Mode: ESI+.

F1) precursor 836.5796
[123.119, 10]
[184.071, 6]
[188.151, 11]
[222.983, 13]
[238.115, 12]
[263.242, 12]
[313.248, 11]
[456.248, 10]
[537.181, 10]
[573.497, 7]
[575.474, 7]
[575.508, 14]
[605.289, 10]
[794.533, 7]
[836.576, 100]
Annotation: Ion formula probably C47H83NO9P+. RT = 415 s

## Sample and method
Organism or sample type: Homo sapiens
Mass spectrometer: maXis
Study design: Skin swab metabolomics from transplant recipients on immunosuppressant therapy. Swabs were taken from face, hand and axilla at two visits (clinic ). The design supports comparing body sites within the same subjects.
Side: Right
Treatment: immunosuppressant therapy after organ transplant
Material: axilla skin swab
Method: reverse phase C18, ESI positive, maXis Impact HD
Clinical group: transplant recipients, chronic illness
Extract: methanol 100%
Time: clinic visit
Study: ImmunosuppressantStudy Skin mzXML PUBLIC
